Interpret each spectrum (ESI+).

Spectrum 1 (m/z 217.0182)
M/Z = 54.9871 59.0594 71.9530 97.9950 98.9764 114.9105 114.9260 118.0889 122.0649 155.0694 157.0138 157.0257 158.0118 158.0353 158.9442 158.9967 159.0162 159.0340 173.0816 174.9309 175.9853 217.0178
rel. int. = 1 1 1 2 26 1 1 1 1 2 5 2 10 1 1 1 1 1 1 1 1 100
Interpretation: Probably not a sample metabolite as such: iron adduct ion, FeC10H11NO+. (p = 0.55). Retention time: 6 s.

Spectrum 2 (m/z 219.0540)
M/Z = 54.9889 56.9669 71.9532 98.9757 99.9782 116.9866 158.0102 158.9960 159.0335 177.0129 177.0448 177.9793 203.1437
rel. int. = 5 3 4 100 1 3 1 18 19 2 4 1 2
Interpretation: Likely metal adduct ion. (p = 0.60). Retention time: 6 s.

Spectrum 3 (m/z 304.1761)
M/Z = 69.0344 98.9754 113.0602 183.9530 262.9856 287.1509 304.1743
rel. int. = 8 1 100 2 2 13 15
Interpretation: [M+NH4]+ of C14H22O6; a weak lead is C=C(C)C(=O)OCCOCCOCCOC(=O)C(=C)C or something close to it. Class: Carboxylic acids and derivatives. (p = 0.52). Retention time: 6 s.
Candidates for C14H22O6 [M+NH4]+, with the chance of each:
- C=C(C)C(=O)OCCOCCOCCOC(=O)C(=C)C, p=0.47
- other, p=0.53
Peak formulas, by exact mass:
- 304.1743 precursor
- 287.1509 C14H23O6+
- 113.0602 C6H9O2+
- 69.0344 C4H5O+

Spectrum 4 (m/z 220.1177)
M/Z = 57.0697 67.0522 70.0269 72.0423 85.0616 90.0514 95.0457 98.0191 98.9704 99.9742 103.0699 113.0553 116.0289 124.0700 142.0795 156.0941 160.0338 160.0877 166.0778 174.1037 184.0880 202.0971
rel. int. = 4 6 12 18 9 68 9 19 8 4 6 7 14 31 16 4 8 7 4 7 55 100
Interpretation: Ion formula probably C9H18NO5+. Retention time: 22 s.

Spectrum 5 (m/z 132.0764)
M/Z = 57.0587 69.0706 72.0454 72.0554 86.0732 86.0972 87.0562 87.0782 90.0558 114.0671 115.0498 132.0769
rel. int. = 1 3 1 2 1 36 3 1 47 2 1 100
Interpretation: [M+H]+ of C4H9N3O2, probably Creatine, CN(CC(=O)O)C(=N)N. Class: Carboxylic acids and derivatives. (p = 0.87). Retention time: 23 s.
Candidates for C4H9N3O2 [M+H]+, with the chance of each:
- Creatine, CN(CC(=O)O)C(=N)N, p=0.87
- other, p=0.13
Peak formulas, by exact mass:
- 132.0769 precursor
- 114.0671 C4H8N3O+
- 90.0558 C3H8NO2+
- 87.0562 C3H7N2O+

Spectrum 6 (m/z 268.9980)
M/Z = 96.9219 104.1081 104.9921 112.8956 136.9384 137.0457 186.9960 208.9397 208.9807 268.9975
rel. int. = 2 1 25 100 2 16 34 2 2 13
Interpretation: Probably not a sample metabolite as such: salt cluster ion, C6H9O6Na4+. (p = 0.89). Retention time: 24 s.

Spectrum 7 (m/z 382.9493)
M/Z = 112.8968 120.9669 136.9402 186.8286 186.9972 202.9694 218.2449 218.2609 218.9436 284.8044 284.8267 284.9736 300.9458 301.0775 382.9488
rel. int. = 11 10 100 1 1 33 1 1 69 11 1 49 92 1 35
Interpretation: Likely inorganic or metal-containing ion. (p = 0.80). Retention time: 25 s.

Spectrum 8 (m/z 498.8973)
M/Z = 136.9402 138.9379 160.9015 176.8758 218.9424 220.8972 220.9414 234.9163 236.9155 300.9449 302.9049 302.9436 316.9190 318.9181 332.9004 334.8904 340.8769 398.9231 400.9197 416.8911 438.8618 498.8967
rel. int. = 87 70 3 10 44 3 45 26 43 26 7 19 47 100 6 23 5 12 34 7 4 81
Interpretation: Likely inorganic or metal-containing ion. (p = 0.80). Retention time: 25 s.

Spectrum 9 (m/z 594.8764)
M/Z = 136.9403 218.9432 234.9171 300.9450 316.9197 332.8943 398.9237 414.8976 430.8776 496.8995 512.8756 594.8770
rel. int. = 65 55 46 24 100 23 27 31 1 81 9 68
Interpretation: Likely inorganic or metal-containing ion. (p = 0.80). Retention time: 26 s.

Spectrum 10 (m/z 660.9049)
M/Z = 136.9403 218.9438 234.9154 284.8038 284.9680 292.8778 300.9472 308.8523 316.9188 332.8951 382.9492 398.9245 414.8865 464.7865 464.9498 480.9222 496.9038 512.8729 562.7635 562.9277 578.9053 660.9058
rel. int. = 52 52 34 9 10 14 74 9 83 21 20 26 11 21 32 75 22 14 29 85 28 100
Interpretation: Likely inorganic or metal-containing ion. (p = 0.80). Retention time: 26 s.

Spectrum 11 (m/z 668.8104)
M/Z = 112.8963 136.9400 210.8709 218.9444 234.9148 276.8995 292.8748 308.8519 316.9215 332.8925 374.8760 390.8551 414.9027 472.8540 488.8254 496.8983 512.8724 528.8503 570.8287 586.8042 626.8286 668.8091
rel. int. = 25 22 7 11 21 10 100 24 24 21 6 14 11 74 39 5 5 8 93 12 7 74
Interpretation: Likely inorganic or metal-containing ion. (p = 0.80). Retention time: 26 s.

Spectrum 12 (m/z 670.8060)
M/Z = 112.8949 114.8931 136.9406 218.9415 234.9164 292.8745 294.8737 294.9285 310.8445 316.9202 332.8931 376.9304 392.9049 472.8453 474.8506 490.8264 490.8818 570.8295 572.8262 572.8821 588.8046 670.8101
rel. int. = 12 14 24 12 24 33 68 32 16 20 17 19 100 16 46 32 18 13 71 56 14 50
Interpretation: Likely inorganic or metal-containing ion. (p = 0.80). Retention time: 26 s.

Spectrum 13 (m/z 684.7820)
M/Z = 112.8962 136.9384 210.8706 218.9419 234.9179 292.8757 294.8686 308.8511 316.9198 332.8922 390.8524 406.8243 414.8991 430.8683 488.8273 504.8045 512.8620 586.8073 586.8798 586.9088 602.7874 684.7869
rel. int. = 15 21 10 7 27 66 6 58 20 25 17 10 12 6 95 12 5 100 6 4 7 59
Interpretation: Likely inorganic or metal-containing ion. (p = 0.80). Retention time: 26 s.

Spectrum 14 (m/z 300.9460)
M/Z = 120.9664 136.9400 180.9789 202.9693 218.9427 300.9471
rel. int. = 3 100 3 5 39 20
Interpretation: Likely inorganic or metal-containing ion. (p = 0.80). Retention time: 28 s.

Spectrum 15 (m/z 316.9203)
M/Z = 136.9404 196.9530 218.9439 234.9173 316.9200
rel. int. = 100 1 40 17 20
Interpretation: Probably not a sample metabolite as such: salt cluster ion, C4H9O8PNaK2+. (p = 0.97). Retention time: 28 s.

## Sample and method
Sample origin: Homo sapiens
Strain: HepG2
Method: positive mode QTOF
Material: cultured liver cells
Study: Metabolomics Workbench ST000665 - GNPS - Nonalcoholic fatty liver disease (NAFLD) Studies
Keywords: Metabolomics Workbench, ST000665, MS analysis
